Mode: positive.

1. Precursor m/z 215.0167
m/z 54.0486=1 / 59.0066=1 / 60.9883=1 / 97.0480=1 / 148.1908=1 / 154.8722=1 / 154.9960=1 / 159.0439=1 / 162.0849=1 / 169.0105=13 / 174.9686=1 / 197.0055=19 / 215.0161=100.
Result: [M+Na]+ of C6H8O7; best candidate, uncertain: Citric acid, O=C(O)CC(O)(CC(=O)O)C(=O)O. (p = 0.65).
Ranked candidates for C6H8O7 [M+Na]+: Citric acid, O=C(O)CC(O)(CC(=O)O)C(=O)O (0.65); 2-(dioxiran-3-ylmethyl)-2-hydroxybutanedioic acid, O=C(O)CC(O)(CC1OO1)C(=O)O (0.05); not listed (0.30)
Assigned peaks: 215.0161 C6H8NaO7+ precursor; 197.0055 C6H6NaO6+ (H2O lost); 169.0105 C5H6NaO5+ (CH2O2 lost)

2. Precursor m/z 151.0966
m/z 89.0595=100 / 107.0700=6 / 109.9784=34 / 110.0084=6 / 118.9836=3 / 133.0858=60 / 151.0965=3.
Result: Likely Triethylene glycol, OCCOCCOCCO (C6H14O4, [M+H]+). Likely class: Organooxygen compounds. (p = 0.76).
Ranked candidates for C6H14O4 [M+H]+: Triethylene glycol, OCCOCCOCCO (0.76); not listed (0.24)
Assigned peaks: 151.0965 C6H15O4+ precursor; 133.0858 C6H13O3+ (H2O lost); 107.0700 C4H11O3+ (C2H4O lost); 89.0595 C4H9O2+ (piece *CCOCCO)

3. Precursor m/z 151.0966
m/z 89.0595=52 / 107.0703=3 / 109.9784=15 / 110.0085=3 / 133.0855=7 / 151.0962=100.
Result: Likely Triethylene glycol, OCCOCCOCCO (C6H14O4, [M+H]+). Likely class: Organooxygen compounds. (p = 0.75).
Ranked candidates for C6H14O4 [M+H]+: Triethylene glycol, OCCOCCOCCO (0.75); not listed (0.25)
Assigned peaks: 151.0962 C6H15O4+ precursor; 133.0855 C6H13O3+ (H2O lost); 107.0703 C4H11O3+ (C2H4O lost); 89.0595 C4H9O2+ (piece *CCOCCO)

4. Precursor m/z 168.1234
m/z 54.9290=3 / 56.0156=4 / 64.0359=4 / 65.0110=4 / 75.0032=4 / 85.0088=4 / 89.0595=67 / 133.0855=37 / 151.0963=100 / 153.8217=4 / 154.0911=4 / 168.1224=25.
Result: Likely Triethylene glycol, OCCOCCOCCO (C6H14O4, [M+NH4]+). Likely class: Organooxygen compounds. (p = 0.80).
Ranked candidates for C6H14O4 [M+NH4]+: Triethylene glycol, OCCOCCOCCO (0.80); not listed (0.20)
Assigned peaks: 168.1224 C6H18NO4+ precursor; 151.0963 C6H15O4+ (NH3 lost); 133.0855 C6H13O3+ (H2O + NH3 lost); 89.0595 C4H9O2+ (piece *CCOCCO)

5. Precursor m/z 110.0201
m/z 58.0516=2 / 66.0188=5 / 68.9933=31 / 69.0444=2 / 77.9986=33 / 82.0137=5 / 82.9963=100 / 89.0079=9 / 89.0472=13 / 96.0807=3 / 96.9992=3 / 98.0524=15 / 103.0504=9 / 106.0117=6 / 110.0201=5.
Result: Probably not a sample metabolite as such: magnesium adduct ion, MgC2H4N3O+. (p = 0.58).

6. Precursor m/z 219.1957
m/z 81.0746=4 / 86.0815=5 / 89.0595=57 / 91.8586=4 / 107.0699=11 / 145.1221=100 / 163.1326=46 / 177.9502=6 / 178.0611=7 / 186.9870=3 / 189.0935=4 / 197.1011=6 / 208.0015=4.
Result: Tentative composition C12H27O3+. (p = 0.78).
Assigned peaks: 163.1326 C8H19O3+ (C4H8 lost); 145.1221 C8H17O2+ (C4H10O lost); 107.0699 C4H11O3+ (C8H16 lost)

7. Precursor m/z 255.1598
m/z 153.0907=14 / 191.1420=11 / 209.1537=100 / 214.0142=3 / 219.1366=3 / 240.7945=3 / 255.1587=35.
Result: C14H23O4+; most likely C14H22O4 as [M+H]+. No structure assigned. (p = 0.71).
Assigned peaks: 255.1587 C14H23O4+ precursor; 209.1537 C13H21O2+ (CH2O2 lost); 191.1420 C13H19O+ (CH2O2 + H2O lost); 153.0907 C9H13O2+ (C5H10O2 lost)

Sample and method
Mass spectrometer: LTQ Orbitrap Discovery (Thermo Scientific)
Run details: material: standard: Citric_acid; run type: standard
Study: MetaboLights MTBLS20 - GNPS Annotation of the human adult urinary metabolome and metabolite identification using ultra high performance liquid chromatography coupled to a LTQ-Orbitrap mass spectrometer
